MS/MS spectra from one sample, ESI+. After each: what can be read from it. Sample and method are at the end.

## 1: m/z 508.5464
strong (>30%): 508.5461 [C34H70NO+ precursor]
weak (<5%): 284.2939 [C18H38NO+] 256.2649 [C16H34NO+] 506.5606 492.5534
Assignment: Ion C34H70NO+, likely [M+H]+ of C34H69NO; structure open. A better scan would help confirm this. Elutes at 11.9 min.
Candidates for C34H69NO [M+H]+, with the chance of each: N-octadecylhexadecanamide, CCCCCCCCCCCCCCCCCCNC(=O)CCCCCCCCCCCCCCC (0.37); N-hexadecyloctadecanamide, CCCCCCCCCCCCCCCCCC(=O)NCCCCCCCCCCCCCCCC (0.03); none of these (0.60)

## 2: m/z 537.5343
strong (>30%): 282.2781 [C18H36NO+]
medium (5-30%): 299.3049 [C18H39N2O+] 283.2828 281.2946 [C18H37N2+] 300.3076
weak (<5%): 284.2847 537.5327 [C34H69N2O2+ precursor]
Assignment: Tentatively N-[2-(hexadecanoylamino)ethyl]hexadecanamide, CCCCCCCCCCCCCCCC(=O)NCCNC(=O)CCCCCCCCCCCCCCC or a related isomer (C34H68N2O2, [M+H]+). Class: Fatty Acyls. Elutes at 12.0 min.
Candidates for C34H68N2O2 [M+H]+, with the chance of each: N-[2-(hexadecanoylamino)ethyl]hexadecanamide, CCCCCCCCCCCCCCCC(=O)NCCNC(=O)CCCCCCCCCCCCCCC (0.68); none of these (0.32)

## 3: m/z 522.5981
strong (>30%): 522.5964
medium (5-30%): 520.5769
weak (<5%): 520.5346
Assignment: The ion is C36H76N+. Elutes at 12.5 min.

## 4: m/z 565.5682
strong (>30%): 310.3105 [C20H40NO+] 282.2787 [C18H36NO+]
medium (5-30%): 299.3048 [C18H39N2O+] 327.3378 [C20H43N2O+] 311.3137 283.2826 281.2932 [C18H37N2+] 309.3278 [C20H41N2+] 565.5688 [C36H73N2O2+ precursor] 328.3389 300.3076
weak (<5%): 312.3213 184.0760 507.2594
Assignment: Tentatively N-[2-(hexadecanoylamino)ethyl]octadecanamide, CCCCCCCCCCCCCCCCCC(=O)NCCNC(=O)CCCCCCCCCCCCCCC or a related isomer (C36H72N2O2, [M+H]+). Class: Fatty Acyls. Elutes at 13.1 min.
Candidates for C36H72N2O2 [M+H]+, with the chance of each: N-[2-(hexadecanoylamino)ethyl]octadecanamide, CCCCCCCCCCCCCCCCCC(=O)NCCNC(=O)CCCCCCCCCCCCCCC (0.63); none of these (0.37)

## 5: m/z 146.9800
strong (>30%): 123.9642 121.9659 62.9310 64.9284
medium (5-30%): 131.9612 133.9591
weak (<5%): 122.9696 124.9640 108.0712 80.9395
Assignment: Likely inorganic or metal-containing ion. Elutes at 13.1 min.

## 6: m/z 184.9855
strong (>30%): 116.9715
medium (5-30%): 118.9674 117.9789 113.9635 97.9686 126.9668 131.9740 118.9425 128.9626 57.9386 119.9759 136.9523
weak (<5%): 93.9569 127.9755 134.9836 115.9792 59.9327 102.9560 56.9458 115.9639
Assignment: Likely inorganic or metal-containing ion. Elutes at 13.2 min.

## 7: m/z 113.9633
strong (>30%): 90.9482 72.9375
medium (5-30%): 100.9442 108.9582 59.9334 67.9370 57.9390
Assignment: Likely inorganic or metal-containing ion. Elutes at 13.3 min.

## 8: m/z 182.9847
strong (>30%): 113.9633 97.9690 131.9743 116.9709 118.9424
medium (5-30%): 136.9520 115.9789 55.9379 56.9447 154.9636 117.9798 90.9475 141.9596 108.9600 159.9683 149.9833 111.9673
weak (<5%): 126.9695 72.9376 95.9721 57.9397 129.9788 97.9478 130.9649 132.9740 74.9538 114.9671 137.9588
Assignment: Likely inorganic or metal-containing ion. Elutes at 13.3 min.

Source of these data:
Source given for the study: food metagenome
Mass spectrometer: maXis
Preparation in this study: Food samples extracted following Global FoodOmics protocol; analysed by untargeted LC-MS/MS on a maXis qTOF instrument; injection volume and dilution vary.
Sample metadata: material: chuck
Data set: GFOP - subsets - Qemistree
Repository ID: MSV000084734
